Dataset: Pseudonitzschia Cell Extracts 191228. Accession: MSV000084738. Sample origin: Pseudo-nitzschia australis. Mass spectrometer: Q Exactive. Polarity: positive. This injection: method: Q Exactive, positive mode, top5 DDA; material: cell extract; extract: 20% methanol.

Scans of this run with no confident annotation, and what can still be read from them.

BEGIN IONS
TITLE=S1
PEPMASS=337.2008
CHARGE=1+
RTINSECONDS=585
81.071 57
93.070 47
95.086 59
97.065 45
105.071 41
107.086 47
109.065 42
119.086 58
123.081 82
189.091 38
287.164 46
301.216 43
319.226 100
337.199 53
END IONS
Best ion formula, uncertain: C19H29O5+. The call may need more than this one scan.
Peak assignments: 337.199 = precursor; 287.164 = C18H23O3+ (CH6O2 lost); 189.091 = C12H13O2+ (C7H16O3 lost); 123.081 = C8H11O+; 119.086 = C9H11+; 109.065 = C7H9O+; 107.086 = C8H11+; 105.071 = C8H9+; 97.065 = C6H9O+; 95.086 = C7H11+; 93.070 = C7H9+; 81.071 = C6H9+

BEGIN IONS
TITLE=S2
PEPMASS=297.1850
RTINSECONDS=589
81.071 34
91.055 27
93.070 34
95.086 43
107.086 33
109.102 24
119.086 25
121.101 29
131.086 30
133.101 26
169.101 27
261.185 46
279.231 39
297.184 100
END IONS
The ion is C20H25O2+.
Peak assignments: 297.184 = precursor; 169.101 = C13H13+ (C7H12O2 lost); 133.101 = C10H13+ (C10H12O2 lost); 131.086 = C10H11+ (C10H14O2 lost); 121.101 = C9H13+ (C11H12O2 lost); 119.086 = C9H11+ (C11H14O2 lost); 109.102 = C8H13+ (C12H12O2 lost); 107.086 = C8H11+ (C12H14O2 lost); 95.086 = C7H11+; 93.070 = C7H9+; 91.055 = C7H7+; 81.071 = C6H9+

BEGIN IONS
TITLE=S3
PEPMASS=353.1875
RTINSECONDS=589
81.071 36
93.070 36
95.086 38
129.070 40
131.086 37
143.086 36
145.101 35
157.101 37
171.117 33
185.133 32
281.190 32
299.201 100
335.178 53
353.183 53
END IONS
Mass differences fit H2O to 335.178. Small ions: 171.117 C13H15+, 157.101 C12H13+, 145.101 C11H13+, 143.086 C11H11+, 131.086 C10H11+, 129.070 C10H9+, 95.086 C7H11+, 93.070 C7H9+, 81.071 C6H9+. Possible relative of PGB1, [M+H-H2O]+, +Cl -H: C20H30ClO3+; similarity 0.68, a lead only.

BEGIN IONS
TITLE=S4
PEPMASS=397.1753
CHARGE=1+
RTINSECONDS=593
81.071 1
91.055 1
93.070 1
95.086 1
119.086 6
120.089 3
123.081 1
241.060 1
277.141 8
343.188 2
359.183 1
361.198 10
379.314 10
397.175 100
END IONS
Mass differences fit HCl to 361.198. Small ions: 123.081 C8H11O+, 119.086 C9H11+, 95.086 C7H11+, 93.070 C7H9+, 91.055 C7H7+.

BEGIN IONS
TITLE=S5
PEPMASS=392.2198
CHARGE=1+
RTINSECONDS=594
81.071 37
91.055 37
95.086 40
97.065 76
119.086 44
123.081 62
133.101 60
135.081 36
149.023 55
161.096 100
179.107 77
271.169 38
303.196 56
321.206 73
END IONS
Small ions: 149.023 C8H5O3+, 135.081 C9H11O+, 133.101 C10H13+, 123.081 C8H11O+, 119.086 C9H11+, 97.065 C6H9O+, 95.086 C7H11+, 91.055 C7H7+. Formula candidates: C18H35NO6P+ 0.16.

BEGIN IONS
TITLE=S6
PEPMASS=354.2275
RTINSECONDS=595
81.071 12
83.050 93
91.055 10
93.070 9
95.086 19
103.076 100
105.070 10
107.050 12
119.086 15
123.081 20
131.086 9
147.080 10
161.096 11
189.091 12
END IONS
Likely formula C19H28O5 ([M+NH4]+, ion C19H32NO5+).
Peak assignments: 189.091 = C12H13O2+ (C7H19NO3 lost); 161.096 = C11H13O+ (C8H19NO4 lost); 147.080 = C10H11O+; 131.086 = C10H11+; 123.081 = C8H11O+; 119.086 = C9H11+; 107.050 = C7H7O+; 105.070 = C8H9+; 103.076 = C5H11O2+; 95.086 = C7H11+; 93.070 = C7H9+; 91.055 = C7H7+; 83.050 = C5H7O+; 81.071 = C6H9+

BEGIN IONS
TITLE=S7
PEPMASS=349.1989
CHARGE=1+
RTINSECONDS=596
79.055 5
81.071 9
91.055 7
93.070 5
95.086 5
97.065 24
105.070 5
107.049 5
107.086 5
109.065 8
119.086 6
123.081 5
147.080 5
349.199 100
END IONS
Best ion formula, uncertain: C18H30NaO5+. Another ion of the same compound would help confirm this.
Peak assignments: 349.199 = precursor; 147.080 = C10H11O+; 123.081 = C8H11O+; 119.086 = C9H11+; 109.065 = C7H9O+; 107.086 = C8H11+; 107.049 = C7H7O+; 105.070 = C8H9+; 97.065 = C6H9O+; 95.086 = C7H11+; 93.070 = C7H9+; 91.055 = C7H7+; 81.071 = C6H9+; 79.055 = C6H7+

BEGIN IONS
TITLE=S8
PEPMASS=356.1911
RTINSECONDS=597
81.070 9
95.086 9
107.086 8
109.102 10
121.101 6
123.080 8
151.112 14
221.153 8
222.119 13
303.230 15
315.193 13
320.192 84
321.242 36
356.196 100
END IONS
Best ion formula, uncertain: C20H28NaO4+. What was isolated is the M+1 isotope of that ion.
